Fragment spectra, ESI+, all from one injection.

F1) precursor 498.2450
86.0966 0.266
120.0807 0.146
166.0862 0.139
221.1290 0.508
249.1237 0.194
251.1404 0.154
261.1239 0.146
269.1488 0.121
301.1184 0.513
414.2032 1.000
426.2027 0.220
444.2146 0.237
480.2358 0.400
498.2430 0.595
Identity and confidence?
Tentative composition C23H36N3O9+. (p = 0.67). Observed at 3.3 min.
Annotated peaks: 498.2430 C23H36N3O9+ (precursor) | 480.2358 C23H34N3O8+ | 444.2146 C23H30N3O6+ | 426.2027 C23H28N3O5+ | 414.2032 C22H28N3O5+ | 261.1239 C14H17N2O3+ | 251.1404 C13H19N2O3+ | 249.1237 C13H17N2O3+ | 221.1290 C12H17N2O2+ | 166.0862 C9H12NO2+ | 120.0807 C8H10N+ | 86.0966 C5H12N+
Ranked candidates for C23H35N3O9 [M+H]+: 9% CC(C)CC(NCC(=O)C(O)C(O)C(O)CO)C(=O)NCC(=O)NC(Cc1ccccc1)C(=O)O (in silico) | 4% CCC(C)C(NCC(=O)C(O)C(O)C(O)CO)C(=O)NCC(=O)NC(Cc1ccccc1)C(=O)O (in silico) | 87% none of these

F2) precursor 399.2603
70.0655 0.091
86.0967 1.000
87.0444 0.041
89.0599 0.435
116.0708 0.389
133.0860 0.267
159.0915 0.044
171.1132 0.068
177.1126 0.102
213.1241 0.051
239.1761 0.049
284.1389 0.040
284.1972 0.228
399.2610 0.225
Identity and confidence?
Tentative formulas, best first: C19H35N4O5+ (score 0.35, explains 95%). By mass alone: 171.1132 C8H15N2O2+, 133.0860 C6H13O3+, 116.0708 C5H10NO2+, 89.0599 C4H9O2+, 86.0967 C5H12N+, 70.0655 C4H8N+. Observed at 3.3 min.

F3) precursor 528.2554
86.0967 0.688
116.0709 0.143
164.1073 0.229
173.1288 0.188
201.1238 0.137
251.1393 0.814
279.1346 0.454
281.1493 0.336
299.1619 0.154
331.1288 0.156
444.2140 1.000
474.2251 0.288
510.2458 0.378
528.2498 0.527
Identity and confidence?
Tentative formulas, best first: C24H38N3O10+ (score 0.78, explains 93%). If right, neutral C24H37N3O10, [M+H]+. If C24H38N3O10+: assigned ions: 510.2458 C24H36N3O9+, 474.2251 C24H32N3O7+, 444.2140 C23H30N3O6+, 299.1619 C14H23N2O5+, 281.1493 C14H21N2O4+, 279.1346 C14H19N2O4+, 251.1393 C13H19N2O3+, 201.1238 C9H17N2O3+, 173.1288 C8H17N2O2+, 164.1073 C10H14NO+, 116.0709 C5H10NO2+, 86.0967 C5H12N+. Precursor loses H2O to 510.2458, 3 H2O to 474.2251. Observed at 3.3 min.

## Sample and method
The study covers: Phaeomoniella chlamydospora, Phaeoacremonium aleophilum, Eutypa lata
Instrument: Q Exactive
Material: fungal culture extract
Title: Fungal Siderophores
